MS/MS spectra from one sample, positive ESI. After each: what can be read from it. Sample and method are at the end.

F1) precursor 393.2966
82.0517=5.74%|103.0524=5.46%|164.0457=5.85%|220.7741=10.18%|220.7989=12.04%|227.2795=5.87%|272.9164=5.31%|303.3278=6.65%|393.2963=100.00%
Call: The ion is C22H42NaO4+. Another ion of the same compound would help confirm this. Retention time: 383 s.

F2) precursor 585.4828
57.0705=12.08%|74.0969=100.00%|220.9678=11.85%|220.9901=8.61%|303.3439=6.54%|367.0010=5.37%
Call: Fragments with one fitting formula: 74.0969 C4H12N+. Tentative formulas, best first: C33H65N2O6+ (score 0.12, explains 40%). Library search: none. Retention time: 409 s.

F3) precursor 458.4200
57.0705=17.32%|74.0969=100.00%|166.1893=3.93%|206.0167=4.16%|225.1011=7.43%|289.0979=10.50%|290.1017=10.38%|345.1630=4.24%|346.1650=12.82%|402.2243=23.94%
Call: Best ion formula, uncertain: C27H56NO4+. Confidence 0.61. Retention time: 390 s.
Peak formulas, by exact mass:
74.0969 = C4H12N+
57.0705 = C4H9+

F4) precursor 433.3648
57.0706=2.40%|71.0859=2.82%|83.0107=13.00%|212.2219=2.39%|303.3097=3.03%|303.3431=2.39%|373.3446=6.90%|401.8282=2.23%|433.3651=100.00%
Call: Mass differences fit C2H4O2 to 373.3446. Fragments with one fitting formula: 71.0859 C5H11+. No confident formula. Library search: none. Retention time: 394 s.

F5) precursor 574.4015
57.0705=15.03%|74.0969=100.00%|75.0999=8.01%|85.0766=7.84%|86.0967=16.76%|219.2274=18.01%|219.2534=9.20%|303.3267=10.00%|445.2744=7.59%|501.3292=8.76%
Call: Fragments with one fitting formula: 86.0967 C5H12N+, 85.0766 C4H9N2+, 74.0969 C4H12N+. Often a marker: 86.0967 (leucine or isoleucine immonium); isomers are possible. No confident formula. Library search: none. Retention time: 382 s.

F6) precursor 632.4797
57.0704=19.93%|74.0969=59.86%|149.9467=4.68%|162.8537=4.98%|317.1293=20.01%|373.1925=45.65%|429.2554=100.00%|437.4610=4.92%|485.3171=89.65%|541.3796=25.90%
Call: Fragments with one fitting formula: 74.0969 C4H12N+, 57.0704 C4H9+. No confident formula. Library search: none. Retention time: 395 s.

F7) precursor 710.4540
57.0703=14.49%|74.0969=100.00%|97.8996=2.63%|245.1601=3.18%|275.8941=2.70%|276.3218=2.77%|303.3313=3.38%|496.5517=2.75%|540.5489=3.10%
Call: Fragments with one fitting formula: 74.0969 C4H12N+, 57.0703 C4H9+. No confident formula. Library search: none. Retention time: 399 s.

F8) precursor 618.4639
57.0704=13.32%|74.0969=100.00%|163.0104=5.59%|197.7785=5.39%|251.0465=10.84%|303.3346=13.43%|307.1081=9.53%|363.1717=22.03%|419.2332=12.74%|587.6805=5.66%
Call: Fragments with one fitting formula: 74.0969 C4H12N+, 57.0704 C4H9+. No confident formula. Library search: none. Retention time: 414 s.

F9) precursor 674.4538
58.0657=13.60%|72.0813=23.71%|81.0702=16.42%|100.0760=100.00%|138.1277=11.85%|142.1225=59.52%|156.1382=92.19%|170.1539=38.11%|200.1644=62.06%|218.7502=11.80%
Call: Tentative formulas, best first: C39H65NO6P+ (score 0.57, explains 88%). Under C39H65NO6P+: assigned ions: 200.1644 C11H22NO2+, 170.1539 C10H20NO+, 156.1382 C9H18NO+, 142.1225 C8H16NO+, 138.1277 C9H16N+, 100.0760 C5H10NO+, 81.0702 C6H9+, 72.0813 C4H10N+, 58.0657 C3H8N+. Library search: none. Retention time: 387 s.

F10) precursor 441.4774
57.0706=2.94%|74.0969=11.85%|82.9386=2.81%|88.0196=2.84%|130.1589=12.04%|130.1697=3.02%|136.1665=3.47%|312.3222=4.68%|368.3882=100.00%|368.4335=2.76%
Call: Best ion formula, uncertain: C28H61N2O+. Confidence 0.82. Retention time: 415 s.
Possible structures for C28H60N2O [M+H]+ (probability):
CCCCCCC(COCC(CCCCCC)C(C)N(CC)CC)C(C)N(CC)CC 0.09
10-[9-(diethylamino)decoxy]-N,N-diethyldecan-2-amine, CCN(CC)C(C)CCCCCCCCOCCCCCCCCC(C)N(CC)CC 0.05
other 0.86
Peak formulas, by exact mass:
368.3882 = C24H50NO+ (C4H11N lost)
130.1589 = C8H20N+
74.0969 = C4H12N+

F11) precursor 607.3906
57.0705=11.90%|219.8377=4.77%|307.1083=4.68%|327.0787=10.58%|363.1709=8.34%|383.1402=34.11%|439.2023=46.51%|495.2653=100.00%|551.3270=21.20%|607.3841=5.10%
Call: C38H56O4P+; most likely C38H55O4P as [M+H]+. No structure assigned. Confidence 0.86. Retention time: 391 s.
Possible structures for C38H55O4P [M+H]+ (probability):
CC(C)(C)c1ccc(OP(=O)(Oc2ccc(C(C)(C)C)cc2C(C)(C)C)Oc2ccc(C(C)(C)C)cc2C(C)(C)C)cc1 (in silico) 0.16
(2-tert-butylphenyl) bis(2,4-ditert-butylphenyl) phosphate, CC(C)(C)c1ccc(OP(=O)(Oc2ccccc2C(C)(C)C)Oc2ccc(C(C)(C)C)cc2C(C)(C)C)c(C(C)(C)C)c1 0.04
other 0.80
Peak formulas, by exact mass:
495.2653 = C30H40O4P+
383.1402 = C22H24O4P+
327.0787 = C18H16O4P+
57.0705 = C4H9+

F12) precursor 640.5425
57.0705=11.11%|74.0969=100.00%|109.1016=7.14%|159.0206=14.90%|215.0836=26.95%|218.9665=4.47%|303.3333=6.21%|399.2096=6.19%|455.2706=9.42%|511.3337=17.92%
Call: Fragments with one fitting formula: 109.1016 C8H13+, 74.0969 C4H12N+. Tentative formulas, best first: C38H75NO4P+ (score 0.29, explains 52%). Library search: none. Retention time: 412 s.

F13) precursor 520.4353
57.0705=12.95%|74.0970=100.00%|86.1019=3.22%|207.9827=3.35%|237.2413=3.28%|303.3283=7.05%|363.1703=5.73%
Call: Best ion formula, uncertain: C32H58NO4+. Confidence 0.53. Retention time: 408 s.
Peak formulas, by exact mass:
74.0970 = C4H12N+
57.0705 = C4H9+

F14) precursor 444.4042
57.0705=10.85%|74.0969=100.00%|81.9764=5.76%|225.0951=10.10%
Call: Best ion formula, uncertain: C26H54NO4+. Confidence 0.88. Retention time: 392 s.
Possible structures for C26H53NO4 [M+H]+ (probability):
(1-hydroxy-3-octadecoxypropan-2-yl) N-butylcarbamate, CCCCCCCCCCCCCCCCCCOCC(CO)OC(=O)NCCCC 0.24
other 0.76
Peak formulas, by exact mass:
74.0969 = C4H12N+
57.0705 = C4H9+

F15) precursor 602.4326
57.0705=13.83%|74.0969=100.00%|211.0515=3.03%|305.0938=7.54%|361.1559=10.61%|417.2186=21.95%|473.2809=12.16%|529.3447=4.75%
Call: Fragments with one fitting formula: 74.0969 C4H12N+. Tentative formulas, best first: C36H61NO4P+ (score 0.30, explains 88%). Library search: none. Retention time: 378 s.

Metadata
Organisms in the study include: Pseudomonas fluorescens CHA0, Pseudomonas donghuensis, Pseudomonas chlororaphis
Acquired on: Q Exactive HF
Preparation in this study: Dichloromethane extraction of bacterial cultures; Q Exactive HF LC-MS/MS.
Extract: dichloromethane
Data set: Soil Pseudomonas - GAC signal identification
